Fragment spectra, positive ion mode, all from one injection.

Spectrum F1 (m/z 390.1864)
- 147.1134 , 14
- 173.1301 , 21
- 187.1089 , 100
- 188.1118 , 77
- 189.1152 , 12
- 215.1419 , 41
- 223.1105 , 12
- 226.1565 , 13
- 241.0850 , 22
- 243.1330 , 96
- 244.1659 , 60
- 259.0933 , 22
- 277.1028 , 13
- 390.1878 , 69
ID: Neutral losses: C8H13NO5 to 187.1089. Tentative composition C16H28N3O8+. A better scan would help confirm this. (p = 0.67). Retention 0.8 min.
Candidates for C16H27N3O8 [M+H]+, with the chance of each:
- Ile-Glu-Glu, CCC(C)C(N)C(=O)NC(CCC(=O)O)C(=O)NC(CCC(=O)O)C(=O)O (0.13)
- Leu-Glu-Glu, CC(C)CC(N)C(=O)NC(CCC(=O)O)C(=O)NC(CCC(=O)O)C(=O)O (0.08)
- not listed (0.79)

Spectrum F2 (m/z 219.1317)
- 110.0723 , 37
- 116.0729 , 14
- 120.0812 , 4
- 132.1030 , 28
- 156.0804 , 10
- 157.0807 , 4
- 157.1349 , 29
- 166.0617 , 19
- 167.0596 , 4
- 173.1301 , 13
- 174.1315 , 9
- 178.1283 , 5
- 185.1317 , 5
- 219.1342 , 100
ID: Tentative composition C9H19N2O4+. This spectrum alone may not be enough to confirm it. (p = 0.51). Retention 0.8 min.

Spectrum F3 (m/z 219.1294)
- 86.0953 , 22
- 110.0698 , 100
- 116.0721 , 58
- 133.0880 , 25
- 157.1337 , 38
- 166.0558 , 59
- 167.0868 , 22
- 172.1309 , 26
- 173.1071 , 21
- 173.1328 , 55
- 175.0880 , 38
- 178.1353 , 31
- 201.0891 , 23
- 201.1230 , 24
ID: Possibly a dimer of the ion at 110.0698. Formula: undetermined. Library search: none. Retention 0.9 min.

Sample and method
Sample origin: Staphylococcus hominis
MS platform: maXis
Study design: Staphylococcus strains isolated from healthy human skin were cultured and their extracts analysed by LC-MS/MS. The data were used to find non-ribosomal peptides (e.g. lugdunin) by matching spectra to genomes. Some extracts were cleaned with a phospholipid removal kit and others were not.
This injection: material: bacterial culture supernatant extract; extract: methanol; setting: healthy human skin isolate; medium: Tryptic Soy Broth
Study: Staphylococcus healthy skin isolates
